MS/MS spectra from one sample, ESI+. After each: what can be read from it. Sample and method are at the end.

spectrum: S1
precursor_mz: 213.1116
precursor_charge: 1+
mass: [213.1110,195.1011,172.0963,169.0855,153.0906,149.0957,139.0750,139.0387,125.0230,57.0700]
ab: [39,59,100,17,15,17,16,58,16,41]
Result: Likely formula C11H16O4 ([M+H]+, ion C11H17O4+). Elutes at 3.3 min.
Peak assignments: 57.0700 C4H9+; 125.0230 C6H5O3+ (C5H12O lost); 139.0387 C7H7O3+ (C4H10O lost); 139.0750 C8H11O2+ (C3H6O2 lost); 149.0957 C10H13O+ (CH2O2 + H2O lost); 153.0906 C9H13O2+ (C2H4O2 lost); 169.0855 C9H13O3+ (C2H4O lost); 195.1011 C11H15O3+ (H2O lost); 213.1110 C11H17O4+ precursor

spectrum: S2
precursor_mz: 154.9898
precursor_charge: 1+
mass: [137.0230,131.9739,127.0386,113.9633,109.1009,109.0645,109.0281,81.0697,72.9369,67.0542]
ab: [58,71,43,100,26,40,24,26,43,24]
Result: Probably not a sample metabolite as such: iron adduct ion, FeC4H7N2O+. Elutes at 2.9 min.

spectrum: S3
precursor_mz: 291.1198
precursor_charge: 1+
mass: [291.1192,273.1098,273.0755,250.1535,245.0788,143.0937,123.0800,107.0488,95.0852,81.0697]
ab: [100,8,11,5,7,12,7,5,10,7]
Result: Mass differences fit H2O to 273.1098, C2H6O to 245.0788. By mass alone: 123.0800 C8H11O+, 107.0488 C7H7O+, 95.0852 C7H11+, 81.0697 C6H9+. Elutes at 3.1 min.

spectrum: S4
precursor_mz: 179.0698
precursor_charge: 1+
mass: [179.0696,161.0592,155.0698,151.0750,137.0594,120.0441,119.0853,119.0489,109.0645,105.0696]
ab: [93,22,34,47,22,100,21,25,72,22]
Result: Likely formula C10H10O3 ([M+H]+, ion C10H11O3+). Elutes at 3.3 min.
Peak assignments: 105.0696 C8H9+ (C2H2O3 lost); 109.0645 C7H9O+ (C3H2O2 lost); 119.0489 C8H7O+ (C2H4O2 lost); 137.0594 C8H9O2+ (C2H2O lost); 151.0750 C9H11O2+ (CO lost); 161.0592 C10H9O2+ (H2O lost); 179.0696 C10H11O3+ precursor

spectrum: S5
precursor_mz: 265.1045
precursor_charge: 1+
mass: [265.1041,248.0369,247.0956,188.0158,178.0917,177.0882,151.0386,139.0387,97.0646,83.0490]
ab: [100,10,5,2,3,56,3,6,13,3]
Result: Tentative composition C12H18NaO5+. Another ion of the same compound would help confirm this. Elutes at 3.1 min.
Peak assignments: 83.0490 C5H7O+; 97.0646 C6H9O+; 139.0387 C7H7O3+; 151.0386 C8H7O3+; 177.0882 C9H14NaO2+ (C3H4O3 lost); 265.1041 C12H18NaO5+ precursor

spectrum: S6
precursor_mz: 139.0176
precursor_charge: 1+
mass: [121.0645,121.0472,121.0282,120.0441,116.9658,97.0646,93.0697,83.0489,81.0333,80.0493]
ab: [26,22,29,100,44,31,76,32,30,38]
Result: No annotation. Elutes at 3.1 min.

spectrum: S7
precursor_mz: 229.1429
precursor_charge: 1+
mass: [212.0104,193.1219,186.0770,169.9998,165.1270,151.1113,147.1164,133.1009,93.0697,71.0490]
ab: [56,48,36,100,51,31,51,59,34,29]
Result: Tentative composition C12H21O4+. Elutes at 3.1 min.
Peak assignments: 71.0490 C4H7O+; 93.0697 C7H9+; 151.1113 C10H15O+ (C2H6O3 lost); 165.1270 C11H17O+ (CH2O2 + H2O lost); 193.1219 C12H17O2+ (2 H2O lost)

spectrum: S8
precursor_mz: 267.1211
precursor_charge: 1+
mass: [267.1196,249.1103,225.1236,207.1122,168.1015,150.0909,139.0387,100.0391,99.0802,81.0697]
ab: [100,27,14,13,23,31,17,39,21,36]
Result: Mass differences fit H2O to 249.1103. By mass alone: 150.0909 C9H12NO+, 139.0387 C7H7O3+, 100.0391 C4H6NO2+, 99.0802 C6H11O+, 81.0697 C6H9+. Elutes at 3.1 min.

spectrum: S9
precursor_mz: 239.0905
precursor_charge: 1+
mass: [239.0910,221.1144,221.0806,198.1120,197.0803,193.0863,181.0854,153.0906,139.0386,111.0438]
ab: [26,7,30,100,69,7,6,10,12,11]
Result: Likely formula C12H14O5 ([M+H]+, ion C12H15O5+). Elutes at 3.1 min.
Peak assignments: 111.0438 C6H7O2+; 139.0386 C7H7O3+; 153.0906 C9H13O2+ (C3H2O3 lost); 181.0854 C10H13O3+ (C2H2O2 lost); 193.0863 C11H13O3+ (CH2O2 lost); 197.0803 C10H13O4+ (C2H2O lost); 221.0806 C12H13O4+ (H2O lost); 239.0910 C12H15O5+ precursor

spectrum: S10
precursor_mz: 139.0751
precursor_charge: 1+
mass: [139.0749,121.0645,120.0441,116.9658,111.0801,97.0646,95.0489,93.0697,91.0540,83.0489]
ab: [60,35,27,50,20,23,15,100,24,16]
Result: Likely formula C8H10O2 ([M+H]+, ion C8H11O2+). Elutes at 2.9 min.
Peak assignments: 83.0489 C5H7O+ (C3H4O lost); 91.0540 C7H7+ (CH4O2 lost); 93.0697 C7H9+ (CH2O2 lost); 95.0489 C6H7O+ (C2H4O lost); 97.0646 C6H9O+ (C2H2O lost); 111.0801 C7H11O+ (CO lost); 121.0645 C8H9O+ (H2O lost); 139.0749 C8H11O2+ precursor

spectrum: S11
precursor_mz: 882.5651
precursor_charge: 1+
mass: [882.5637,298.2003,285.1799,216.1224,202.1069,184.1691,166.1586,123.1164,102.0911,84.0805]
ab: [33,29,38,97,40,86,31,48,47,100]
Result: By mass alone: 166.1586 C11H20N+, 123.1164 C9H15+, 102.0911 C5H12NO+, 84.0805 C5H10N+. Possible markers: 84.0805 (lysine or pipecolate immonium). Elutes at 3.1 min.

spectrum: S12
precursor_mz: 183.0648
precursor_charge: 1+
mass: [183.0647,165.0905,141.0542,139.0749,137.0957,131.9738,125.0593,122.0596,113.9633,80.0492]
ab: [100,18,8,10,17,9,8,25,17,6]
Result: Ion formula C9H11O4+; adduct and structure open. This scan alone may not settle the call. Elutes at 3.1 min.

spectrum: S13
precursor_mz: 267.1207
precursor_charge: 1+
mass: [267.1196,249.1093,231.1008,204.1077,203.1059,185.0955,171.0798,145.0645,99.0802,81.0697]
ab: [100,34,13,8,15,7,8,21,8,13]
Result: Mass differences fit H2O to 249.1093, 2 H2O to 231.1008, CH2O2 + H2O to 203.1059. By mass alone: 99.0802 C6H11O+, 81.0697 C6H9+. Elutes at 2.8 min.

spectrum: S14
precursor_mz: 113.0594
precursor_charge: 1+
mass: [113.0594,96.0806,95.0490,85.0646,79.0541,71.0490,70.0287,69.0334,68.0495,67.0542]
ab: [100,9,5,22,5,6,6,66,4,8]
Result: [M+H-H2O]+ of C6H10O3; best candidate, uncertain: (Hydroxyethyl)methacrylate, C=C(C)C(=O)OCCO. Elutes at 2.8 min.
Peak assignments: 67.0542 C5H7+ (CH2O2 lost); 69.0334 C4H5O+ (C2H4O lost); 71.0490 C4H7O+ (C2H2O lost); 85.0646 C5H9O+ (CO lost); 95.0490 C6H7O+ (H2O lost); 113.0594 C6H9O2+ precursor
Chance of each structure for C6H10O3 [M+H-H2O]+: (Hydroxyethyl)methacrylate, C=C(C)C(=O)OCCO: 0.64; something else: 0.36

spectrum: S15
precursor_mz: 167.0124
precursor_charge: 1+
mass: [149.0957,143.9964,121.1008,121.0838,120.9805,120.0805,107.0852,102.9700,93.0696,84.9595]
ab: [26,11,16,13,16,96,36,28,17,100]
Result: Probably not a sample metabolite as such: calcium adduct ion, CaC5H7N2O2+. This scan alone may not settle the call. Elutes at 2.9 min.

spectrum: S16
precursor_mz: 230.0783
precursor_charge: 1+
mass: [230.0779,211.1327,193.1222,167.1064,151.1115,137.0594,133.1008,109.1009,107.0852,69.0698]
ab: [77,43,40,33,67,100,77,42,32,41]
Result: [M+Na]+ of C11H13NO3; best candidate, uncertain: N-acetylphenylalanine, CC(=O)NC(Cc1ccccc1)C(=O)O. Class: Carboxylic acids and derivatives. Another ion of the same compound would help confirm this. Elutes at 2.9 min.
Peak assignments: 69.0698 C5H9+; 107.0852 C8H11+; 109.1009 C8H13+; 137.0594 C8H9O2+ (C3H4NNaO lost); 230.0779 C11H13NNaO3+ precursor

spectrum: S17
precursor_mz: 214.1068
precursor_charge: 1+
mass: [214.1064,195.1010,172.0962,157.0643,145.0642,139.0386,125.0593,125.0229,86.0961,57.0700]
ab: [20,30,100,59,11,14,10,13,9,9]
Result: Tentative composition C10H16NO4+. Elutes at 3.2 min.
Peak assignments: 57.0700 C4H9+; 86.0961 C5H12N+; 125.0229 C6H5O3+ (C4H11NO lost); 125.0593 C7H9O2+ (C3H7NO2 lost); 139.0386 C7H7O3+ (C3H9NO lost); 172.0962 C8H14NO3+ (C2H2O lost); 214.1064 C10H16NO4+ precursor

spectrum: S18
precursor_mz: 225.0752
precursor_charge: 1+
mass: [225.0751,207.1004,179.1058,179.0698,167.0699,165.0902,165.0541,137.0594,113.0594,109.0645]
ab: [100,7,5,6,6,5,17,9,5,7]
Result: Likely formula C11H12O5 ([M+H]+, ion C11H13O5+). Elutes at 3.1 min.
Peak assignments: 109.0645 C7H9O+; 113.0594 C6H9O2+; 137.0594 C8H9O2+ (C3H4O3 lost); 165.0541 C9H9O3+ (C2H4O2 lost); 167.0699 C9H11O3+ (C2H2O2 lost); 179.0698 C10H11O3+ (CH2O2 lost); 225.0751 C11H13O5+ precursor

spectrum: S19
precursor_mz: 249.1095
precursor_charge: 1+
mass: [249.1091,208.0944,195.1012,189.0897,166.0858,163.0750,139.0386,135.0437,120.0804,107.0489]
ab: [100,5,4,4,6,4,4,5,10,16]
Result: Mass differences fit C2H4O2 to 189.0897. By mass alone: 139.0386 C7H7O3+, 120.0804 C8H10N+, 107.0489 C7H7O+. Possible markers: 120.0804 (phenylalanine immonium). Elutes at 2.9 min.

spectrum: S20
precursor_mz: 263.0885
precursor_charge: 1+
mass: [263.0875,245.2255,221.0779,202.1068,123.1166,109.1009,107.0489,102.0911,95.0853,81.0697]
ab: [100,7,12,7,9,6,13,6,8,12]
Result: Tentative composition C12H16NaO5+. Elutes at 2.9 min.
Peak assignments: 81.0697 C6H9+; 95.0853 C7H11+; 107.0489 C7H7O+; 109.1009 C8H13+; 123.1166 C9H15+; 221.0779 C10H14NaO4+ (C2H2O lost); 263.0875 C12H16NaO5+ precursor

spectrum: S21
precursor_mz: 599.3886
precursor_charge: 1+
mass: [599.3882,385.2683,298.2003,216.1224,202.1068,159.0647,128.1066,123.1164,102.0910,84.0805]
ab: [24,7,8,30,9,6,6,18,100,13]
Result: Tentative formulas, best first: C31H55N2O9+ 0.60. Assuming C31H55N2O9+: assigned ions: 385.2683 C20H37N2O5+, 298.2003 C16H28NO4+, 216.1224 C10H18NO4+, 202.1068 C9H16NO4+, 159.0647 C7H11O4+, 128.1066 C7H14NO+, 123.1164 C9H15+, 102.0910 C5H12NO+, 84.0805 C5H10N+. Elutes at 3.0 min.

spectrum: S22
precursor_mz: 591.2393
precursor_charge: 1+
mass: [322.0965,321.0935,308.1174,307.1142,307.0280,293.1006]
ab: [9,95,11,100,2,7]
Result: Tentative composition C28H40NaO12+. Elutes at 3.3 min.
Peak assignments: 293.1006 C15H17O6+; 307.1142 C14H20NaO6+; 321.0935 C14H18NaO7+

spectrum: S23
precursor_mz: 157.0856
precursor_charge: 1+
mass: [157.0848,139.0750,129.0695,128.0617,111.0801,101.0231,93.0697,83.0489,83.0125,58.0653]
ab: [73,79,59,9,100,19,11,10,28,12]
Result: Likely formula C8H12O3 ([M+H]+, ion C8H13O3+). Elutes at 2.8 min.
Peak assignments: 83.0125 C4H3O2+ (C4H10O lost); 83.0489 C5H7O+ (C3H6O2 lost); 93.0697 C7H9+ (CH2O2 + H2O lost); 101.0231 C4H5O3+ (C4H8 lost); 111.0801 C7H11O+ (CH2O2 lost); 139.0750 C8H11O2+ (H2O lost); 157.0848 C8H13O3+ precursor

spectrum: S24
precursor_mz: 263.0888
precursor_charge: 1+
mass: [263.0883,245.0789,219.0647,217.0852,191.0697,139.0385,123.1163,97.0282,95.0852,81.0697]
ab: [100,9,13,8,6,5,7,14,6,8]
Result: Likely formula C12H16O5 ([M+Na]+, ion C12H16NaO5+). This scan alone may not settle the call. Elutes at 3.3 min.
Peak assignments: 81.0697 C6H9+; 95.0852 C7H11+; 97.0282 C5H5O2+; 123.1163 C9H15+; 139.0385 C7H7O3+; 191.0697 C11H11O3+ (CH5NaO2 lost); 263.0883 C12H16NaO5+ precursor

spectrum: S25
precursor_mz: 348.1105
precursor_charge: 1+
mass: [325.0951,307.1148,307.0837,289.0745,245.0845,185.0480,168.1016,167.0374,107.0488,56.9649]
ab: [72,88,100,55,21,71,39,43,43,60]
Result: By mass alone: 168.1016 C9H14NO2+, 107.0488 C7H7O+. Elutes at 3.1 min.

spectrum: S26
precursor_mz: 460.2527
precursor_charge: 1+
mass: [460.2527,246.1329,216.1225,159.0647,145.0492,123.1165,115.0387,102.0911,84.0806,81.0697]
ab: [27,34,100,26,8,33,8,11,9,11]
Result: Tentative composition C22H38NO9+. Elutes at 3.0 min.
Peak assignments: 81.0697 C6H9+; 84.0806 C5H10N+; 102.0911 C5H12NO+; 115.0387 C5H7O3+; 123.1165 C9H15+; 145.0492 C6H9O4+; 159.0647 C7H11O4+; 216.1225 C10H18NO4+; 246.1329 C11H20NO5+; 460.2527 C22H38NO9+ precursor

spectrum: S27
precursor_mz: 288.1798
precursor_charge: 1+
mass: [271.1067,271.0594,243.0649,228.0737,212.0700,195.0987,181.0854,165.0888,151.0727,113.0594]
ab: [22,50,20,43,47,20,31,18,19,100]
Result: Likely formula C14H22O5 ([M+NH4]+, ion C14H26NO5+). Much of the strong signal is not assigned to this ion. Elutes at 3.2 min.

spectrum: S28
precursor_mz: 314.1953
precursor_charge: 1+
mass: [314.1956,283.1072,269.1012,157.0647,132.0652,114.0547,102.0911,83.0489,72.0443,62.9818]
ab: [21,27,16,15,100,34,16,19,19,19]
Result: Tentative composition C16H28NO5+. Elutes at 3.0 min.
Peak assignments: 72.0443 C3H6NO+; 83.0489 C5H7O+; 102.0911 C5H12NO+; 114.0547 C5H8NO2+; 132.0652 C5H10NO3+; 157.0647 C11H9O+; 314.1956 C16H28NO5+ precursor

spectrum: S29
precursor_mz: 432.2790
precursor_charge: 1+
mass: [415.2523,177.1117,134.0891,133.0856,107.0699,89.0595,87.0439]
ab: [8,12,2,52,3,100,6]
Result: Likely Nonaethylene glycol, OCCOCCOCCOCCOCCOCCOCCOCCOCCO (C18H38O10, [M+NH4]+). Elutes at 2.9 min.
Peak assignments: 87.0439 C4H7O2+; 89.0595 C4H9O2+; 177.1117 C8H17O4+; 415.2523 C18H39O10+ (NH3 lost)
Chance of each structure for C18H38O10 [M+NH4]+: Nonaethylene glycol, OCCOCCOCCOCCOCCOCCOCCOCCOCCO: 0.88; something else: 0.12

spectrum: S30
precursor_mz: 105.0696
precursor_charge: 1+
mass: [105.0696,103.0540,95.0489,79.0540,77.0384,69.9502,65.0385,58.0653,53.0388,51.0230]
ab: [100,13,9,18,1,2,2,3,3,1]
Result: Ion formula C8H9+; adduct and structure open. Elutes at 3.2 min.

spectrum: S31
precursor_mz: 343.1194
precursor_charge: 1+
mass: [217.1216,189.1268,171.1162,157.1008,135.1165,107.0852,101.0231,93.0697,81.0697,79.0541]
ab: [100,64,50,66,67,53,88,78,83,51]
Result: By mass alone: 171.1162 C13H15+, 157.1008 C12H13+, 135.1165 C10H15+, 107.0852 C8H11+, 101.0231 C4H5O3+, 93.0697 C7H9+, 81.0697 C6H9+, 79.0541 C6H7+. Elutes at 3.1 min.

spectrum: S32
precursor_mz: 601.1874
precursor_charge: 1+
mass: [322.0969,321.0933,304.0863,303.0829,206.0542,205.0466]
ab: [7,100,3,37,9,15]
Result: Likely formula C28H34O13 ([M+Na]+, ion C28H34NaO13+). Elutes at 3.2 min.
Peak assignments: 205.0466 C9H10NaO4+; 303.0829 C14H16NaO6+; 321.0933 C14H18NaO7+

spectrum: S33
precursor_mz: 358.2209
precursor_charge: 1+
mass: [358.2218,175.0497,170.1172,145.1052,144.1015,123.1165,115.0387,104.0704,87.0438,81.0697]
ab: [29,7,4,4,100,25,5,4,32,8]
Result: Likely formula C18H31NO6 ([M+H]+, ion C18H32NO6+). Elutes at 2.9 min.
Peak assignments: 81.0697 C6H9+; 87.0438 C4H7O2+; 115.0387 C5H7O3+; 123.1165 C9H15+; 144.1015 C7H14NO2+; 358.2218 C18H32NO6+ precursor

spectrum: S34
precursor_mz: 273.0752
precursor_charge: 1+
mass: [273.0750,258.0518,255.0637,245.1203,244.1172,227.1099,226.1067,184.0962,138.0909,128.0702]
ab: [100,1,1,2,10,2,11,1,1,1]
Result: Tentative composition C15H13O5+. This scan alone may not settle the call. Elutes at 3.0 min.

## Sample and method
Organism: Alternaria
Acquired on: Q Exactive
Sample: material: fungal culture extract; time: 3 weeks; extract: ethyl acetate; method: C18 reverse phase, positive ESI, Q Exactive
Title: Chemical and Genetic Fungal Diversity
Tags: LCMS, ALTERNARIA
